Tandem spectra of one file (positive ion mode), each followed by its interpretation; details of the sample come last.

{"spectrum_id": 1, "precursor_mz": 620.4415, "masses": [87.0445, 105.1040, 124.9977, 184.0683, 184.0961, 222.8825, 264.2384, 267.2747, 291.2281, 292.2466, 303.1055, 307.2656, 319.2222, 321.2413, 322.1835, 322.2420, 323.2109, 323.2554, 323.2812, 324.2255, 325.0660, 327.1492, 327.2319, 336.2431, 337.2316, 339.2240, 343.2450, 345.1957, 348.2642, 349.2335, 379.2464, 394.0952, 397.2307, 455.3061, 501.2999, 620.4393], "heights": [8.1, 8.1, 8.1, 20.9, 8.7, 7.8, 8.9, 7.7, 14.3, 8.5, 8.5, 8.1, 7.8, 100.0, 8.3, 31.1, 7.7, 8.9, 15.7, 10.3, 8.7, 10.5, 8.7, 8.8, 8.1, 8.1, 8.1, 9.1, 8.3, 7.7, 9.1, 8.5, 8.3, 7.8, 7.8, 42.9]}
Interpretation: Fragments with one fitting formula: 87.0445 C4H7O2+. Formula: undetermined. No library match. Observed at 7.9 min.

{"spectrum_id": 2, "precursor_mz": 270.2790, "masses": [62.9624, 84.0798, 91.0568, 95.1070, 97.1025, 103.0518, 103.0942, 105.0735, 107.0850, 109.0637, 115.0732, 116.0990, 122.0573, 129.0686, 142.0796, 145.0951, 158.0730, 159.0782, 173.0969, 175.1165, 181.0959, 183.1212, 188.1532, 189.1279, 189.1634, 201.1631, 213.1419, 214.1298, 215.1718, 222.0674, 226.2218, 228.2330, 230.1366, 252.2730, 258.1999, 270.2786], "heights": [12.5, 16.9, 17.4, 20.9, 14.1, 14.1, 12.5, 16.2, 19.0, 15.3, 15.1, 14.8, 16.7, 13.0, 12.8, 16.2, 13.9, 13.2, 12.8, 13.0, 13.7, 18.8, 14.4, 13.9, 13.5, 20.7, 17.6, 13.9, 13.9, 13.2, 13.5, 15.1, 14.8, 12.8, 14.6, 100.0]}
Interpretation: Precursor loses C3H6 to 228.2330. Peaks explained: 228.2330 C14H30NO+, 107.0850 C8H11+, 84.0798 C5H10N+. Best ion formula, uncertain: C17H36NO+. Some main peaks are unassigned, so the spectrum may be mixed. Observed at 8.6 min.

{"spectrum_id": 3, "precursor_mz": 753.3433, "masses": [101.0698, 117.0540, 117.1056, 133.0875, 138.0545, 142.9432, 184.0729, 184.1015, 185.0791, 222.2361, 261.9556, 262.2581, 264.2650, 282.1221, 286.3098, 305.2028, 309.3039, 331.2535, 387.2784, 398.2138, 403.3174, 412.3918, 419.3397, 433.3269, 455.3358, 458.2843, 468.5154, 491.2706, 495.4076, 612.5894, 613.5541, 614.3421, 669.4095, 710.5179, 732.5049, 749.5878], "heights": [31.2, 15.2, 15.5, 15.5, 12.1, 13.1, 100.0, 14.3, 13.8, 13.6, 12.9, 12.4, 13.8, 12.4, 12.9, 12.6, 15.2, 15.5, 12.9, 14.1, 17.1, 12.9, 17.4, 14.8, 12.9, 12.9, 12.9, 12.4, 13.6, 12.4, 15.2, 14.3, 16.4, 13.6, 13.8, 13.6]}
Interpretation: Fragments with one fitting formula: 117.0540 C5H9O3+, 101.0698 C4H9N2O+. Formula: undetermined. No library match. Observed at 9.4 min.

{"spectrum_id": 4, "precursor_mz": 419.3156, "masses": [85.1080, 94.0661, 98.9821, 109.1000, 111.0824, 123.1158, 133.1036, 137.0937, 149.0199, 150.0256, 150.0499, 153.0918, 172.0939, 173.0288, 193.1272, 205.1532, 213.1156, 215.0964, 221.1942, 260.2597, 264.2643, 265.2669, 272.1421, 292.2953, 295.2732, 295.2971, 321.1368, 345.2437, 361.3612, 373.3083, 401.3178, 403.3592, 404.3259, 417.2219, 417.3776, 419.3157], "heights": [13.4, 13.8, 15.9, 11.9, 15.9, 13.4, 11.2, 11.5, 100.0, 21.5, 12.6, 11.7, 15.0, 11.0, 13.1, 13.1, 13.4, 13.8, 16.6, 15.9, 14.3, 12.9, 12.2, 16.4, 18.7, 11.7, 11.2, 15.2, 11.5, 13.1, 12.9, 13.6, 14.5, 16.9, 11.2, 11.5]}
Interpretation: Precursor loses CH2O2 to 373.3083. Assigned ions: 373.3083 C25H41O2+, 345.2437 C22H33O3+, 123.1158 C9H15+, 109.1000 C8H13+. Best ion formula, uncertain: C26H43O4+. Some main peaks are unassigned, so the spectrum may be mixed. Observed at 10.3 min.

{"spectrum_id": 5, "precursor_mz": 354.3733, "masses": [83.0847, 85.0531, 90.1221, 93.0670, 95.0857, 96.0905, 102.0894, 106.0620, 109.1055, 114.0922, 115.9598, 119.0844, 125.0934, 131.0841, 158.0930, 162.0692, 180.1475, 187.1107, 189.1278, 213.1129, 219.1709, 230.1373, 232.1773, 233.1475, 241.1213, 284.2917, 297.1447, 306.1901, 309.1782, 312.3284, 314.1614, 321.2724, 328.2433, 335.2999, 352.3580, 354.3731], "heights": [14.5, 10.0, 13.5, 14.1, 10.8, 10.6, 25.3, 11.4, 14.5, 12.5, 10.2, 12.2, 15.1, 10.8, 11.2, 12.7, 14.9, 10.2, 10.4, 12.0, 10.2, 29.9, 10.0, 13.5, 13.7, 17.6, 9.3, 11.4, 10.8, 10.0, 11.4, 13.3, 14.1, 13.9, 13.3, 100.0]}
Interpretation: Best ion formula, uncertain: C23H48NO+. The call may need more than this one scan. Some main peaks are unassigned, so the spectrum may be mixed. Observed at 11.3 min.

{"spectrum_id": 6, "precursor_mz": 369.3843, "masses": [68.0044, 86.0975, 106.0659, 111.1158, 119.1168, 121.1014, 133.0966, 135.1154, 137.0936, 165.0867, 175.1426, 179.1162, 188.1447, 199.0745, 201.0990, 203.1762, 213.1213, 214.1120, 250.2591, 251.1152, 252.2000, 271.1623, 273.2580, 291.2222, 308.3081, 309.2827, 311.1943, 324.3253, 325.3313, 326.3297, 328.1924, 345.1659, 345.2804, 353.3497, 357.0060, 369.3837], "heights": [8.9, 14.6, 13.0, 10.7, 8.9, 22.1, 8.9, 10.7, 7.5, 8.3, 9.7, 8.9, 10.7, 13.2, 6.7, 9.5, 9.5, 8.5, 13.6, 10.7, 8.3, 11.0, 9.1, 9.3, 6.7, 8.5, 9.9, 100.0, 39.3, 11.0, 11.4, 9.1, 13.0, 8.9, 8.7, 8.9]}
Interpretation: Precursor loses C2H7N to 324.3253. Main product ions: 324.3253 C21H42NO+, 121.1014 C9H13+, 111.1158 C8H15+. Likely formula C23H48N2O ([M+H]+, ion C23H49N2O+). Observed at 12.6 min.

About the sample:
Source given for the study: Pseudomonas aeruginosa group
Instrument: maXis
Material: sputum culture in artificial CF medium
Setting: pH 5
Dataset: WinCF pH Experiments
